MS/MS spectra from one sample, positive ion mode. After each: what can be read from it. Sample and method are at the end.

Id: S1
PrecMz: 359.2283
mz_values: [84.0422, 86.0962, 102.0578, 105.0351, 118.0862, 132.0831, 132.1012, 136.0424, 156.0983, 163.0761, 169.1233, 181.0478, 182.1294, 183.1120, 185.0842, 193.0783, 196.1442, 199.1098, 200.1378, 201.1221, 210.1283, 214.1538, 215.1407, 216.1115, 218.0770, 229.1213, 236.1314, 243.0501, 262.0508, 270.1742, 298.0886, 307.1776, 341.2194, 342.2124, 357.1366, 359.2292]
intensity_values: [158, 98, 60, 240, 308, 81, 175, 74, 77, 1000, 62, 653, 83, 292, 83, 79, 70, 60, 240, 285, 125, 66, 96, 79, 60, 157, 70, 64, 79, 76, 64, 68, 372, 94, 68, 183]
annotation: [null, "C5H12N+", null, null, "C5H12NO2+", null, "C6H14NO2+", null, null, "C10H11O2+ (loss of C6H20N4O3)", null, "C7H7N3O3+•", "C9H16N3O+ (loss of C7H15NO4)", "C9H15N2O2+ (loss of C7H16N2O3)", null, null, "C10H18N3O+ (loss of C6H13NO4)", null, null, null, "C15H16N+ (loss of CH15N3O5)", null, null, null, "C7H12N3O5+ (loss of C9H19N)", null, null, null, null, null, null, "C15H23N4O3+ (loss of CH8O2)", "C16H29N4O4+ (loss of H2O)", null, null, "C16H31N4O5+ precursor"]
Annotation: Tentative composition C16H31N4O5+. The call may need more than this one scan. Confidence 0.54. RT 1.9 min.

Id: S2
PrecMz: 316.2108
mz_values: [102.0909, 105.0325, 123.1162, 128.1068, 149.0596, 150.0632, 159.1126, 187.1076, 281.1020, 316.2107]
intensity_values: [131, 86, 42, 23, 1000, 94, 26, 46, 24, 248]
annotation: ["C5H12NO+", "C7H5O+", "C9H15+ (loss of C7H15NO5)", null, "C9H9O2+ (loss of C7H21NO3)", null, null, null, null, "C16H30NO5+ precursor"]
Annotation: C16H30NO5+; most likely C16H29NO5 as [M+H]+. No structure assigned. This scan alone may not settle the call. Confidence 0.71. RT 2.0 min.
Structure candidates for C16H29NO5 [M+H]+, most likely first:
- COC(=O)CCC(=O)OCCN1C(C)(C)CC(O)CC1(C)C (0.15)
- COC(=O)CCC(=O)OC1CC(C)(C)N(CCO)C(C)(C)C1 (in silico) (0.04)
- other (0.81)

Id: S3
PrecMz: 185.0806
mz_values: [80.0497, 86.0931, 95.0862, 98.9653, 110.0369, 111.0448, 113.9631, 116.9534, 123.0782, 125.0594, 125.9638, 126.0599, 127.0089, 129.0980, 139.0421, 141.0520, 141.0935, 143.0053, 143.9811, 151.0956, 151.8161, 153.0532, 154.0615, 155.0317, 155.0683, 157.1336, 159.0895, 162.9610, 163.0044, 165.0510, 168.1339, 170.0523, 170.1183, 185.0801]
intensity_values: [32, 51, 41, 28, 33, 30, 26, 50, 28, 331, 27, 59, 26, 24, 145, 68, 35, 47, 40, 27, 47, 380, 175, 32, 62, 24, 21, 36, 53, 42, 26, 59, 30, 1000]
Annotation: Tentative composition C9H13O4+. RT 1.9 min.

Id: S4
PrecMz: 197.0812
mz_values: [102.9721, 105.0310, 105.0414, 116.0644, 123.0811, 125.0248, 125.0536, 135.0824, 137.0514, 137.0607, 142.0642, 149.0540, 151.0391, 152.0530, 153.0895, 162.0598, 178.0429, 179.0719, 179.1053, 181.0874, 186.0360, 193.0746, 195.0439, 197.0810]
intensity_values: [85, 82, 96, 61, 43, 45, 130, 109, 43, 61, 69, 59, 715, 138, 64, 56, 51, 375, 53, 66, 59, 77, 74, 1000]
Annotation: C10H13O4+; most likely C10H12O4 as [M+H]+. No structure assigned. RT 2.0 min.

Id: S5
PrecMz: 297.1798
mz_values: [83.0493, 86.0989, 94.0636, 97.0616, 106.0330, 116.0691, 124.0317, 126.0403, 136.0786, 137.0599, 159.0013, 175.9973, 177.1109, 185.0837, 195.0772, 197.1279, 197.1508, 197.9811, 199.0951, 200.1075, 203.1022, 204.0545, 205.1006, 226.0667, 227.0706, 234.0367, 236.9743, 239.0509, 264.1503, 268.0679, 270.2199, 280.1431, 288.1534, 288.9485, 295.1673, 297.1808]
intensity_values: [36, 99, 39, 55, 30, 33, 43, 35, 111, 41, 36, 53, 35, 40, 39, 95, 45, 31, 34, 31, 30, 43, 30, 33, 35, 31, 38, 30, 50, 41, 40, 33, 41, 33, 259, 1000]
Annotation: By mass alone: 137.0599 C8H9O2+, 83.0493 C5H7O+. RT 1.9 min.

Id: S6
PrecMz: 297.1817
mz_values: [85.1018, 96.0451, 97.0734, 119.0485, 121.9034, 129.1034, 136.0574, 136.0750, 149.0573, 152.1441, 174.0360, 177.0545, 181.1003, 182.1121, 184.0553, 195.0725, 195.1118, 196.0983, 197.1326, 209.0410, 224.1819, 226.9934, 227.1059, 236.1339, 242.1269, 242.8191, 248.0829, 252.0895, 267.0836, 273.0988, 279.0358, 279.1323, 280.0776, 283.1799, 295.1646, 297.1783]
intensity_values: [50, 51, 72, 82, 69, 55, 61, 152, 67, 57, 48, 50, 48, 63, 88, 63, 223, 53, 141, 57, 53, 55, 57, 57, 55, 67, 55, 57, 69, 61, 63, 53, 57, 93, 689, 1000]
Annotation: By mass alone: 85.1018 C6H13+. Ranked ion formulas (unconfirmed): C15H25N2O4+ (score 0.09, explains 32%). RT 1.9 min.

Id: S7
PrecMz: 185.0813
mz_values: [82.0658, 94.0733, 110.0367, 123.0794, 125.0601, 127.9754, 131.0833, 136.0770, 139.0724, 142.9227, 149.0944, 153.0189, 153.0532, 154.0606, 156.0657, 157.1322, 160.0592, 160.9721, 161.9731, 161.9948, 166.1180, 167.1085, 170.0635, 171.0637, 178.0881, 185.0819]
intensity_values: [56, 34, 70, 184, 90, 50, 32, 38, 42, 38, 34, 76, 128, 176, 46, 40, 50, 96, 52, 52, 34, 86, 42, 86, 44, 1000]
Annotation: C9H13O4+; most likely C9H12O4 as [M+H]+. No structure assigned. RT 2.0 min.

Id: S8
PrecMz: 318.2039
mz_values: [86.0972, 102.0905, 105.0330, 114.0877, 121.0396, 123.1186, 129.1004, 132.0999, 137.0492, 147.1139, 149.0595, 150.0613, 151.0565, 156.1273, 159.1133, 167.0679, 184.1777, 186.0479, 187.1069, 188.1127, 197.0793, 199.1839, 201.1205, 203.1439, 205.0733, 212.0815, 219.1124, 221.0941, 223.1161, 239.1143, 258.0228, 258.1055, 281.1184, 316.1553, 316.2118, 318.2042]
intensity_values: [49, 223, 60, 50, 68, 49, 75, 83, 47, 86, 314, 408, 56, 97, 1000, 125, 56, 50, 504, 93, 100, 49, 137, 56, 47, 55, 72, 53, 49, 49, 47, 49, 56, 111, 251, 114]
annotation: ["C5H12N+", "C5H12NO+", "C7H5O+", null, "C6H5N2O+ (loss of C8H23NO4)", null, null, null, null, null, "C9H9O2+ (loss of C5H19N3O3)", null, null, null, "C7H15N2O2+ (loss of C7H13NO3)", "C7H9N3O2+•", null, null, "C8H15N2O3+ (loss of C6H13NO2)", null, null, null, null, null, null, null, "C12H15N2O2+ (loss of C2H13NO3)", null, null, null, null, null, null, null, null, "C14H28N3O5+ precursor"]
Annotation: C14H28N3O5+; most likely C14H27N3O5 as [M+H]+. No structure assigned. This scan alone may not settle the call. Confidence 0.70. RT 1.9 min.
Structure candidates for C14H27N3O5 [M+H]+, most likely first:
- Ser-Val-Ile, CCC(C)C(NC(=O)C(NC(=O)C(N)CO)C(C)C)C(=O)O (0.16)
- Ser-Ile-Val, CCC(C)C(NC(=O)C(N)CO)C(=O)NC(C(=O)O)C(C)C (0.09)
- Ser-Leu-Val, CC(C)CC(NC(=O)C(N)CO)C(=O)NC(C(=O)O)C(C)C (0.05)
- Ser-Val-Leu, CC(C)CC(NC(=O)C(NC(=O)C(N)CO)C(C)C)C(=O)O (0.05)
- Leu-Ser-Val, CC(C)CC(N)C(=O)NC(CO)C(=O)NC(C(=O)O)C(C)C (0.05)
- other (0.60)

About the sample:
Species: Homo sapiens
Mass spectrometer: maXis
Material: feces
Study: Danone fermentation study
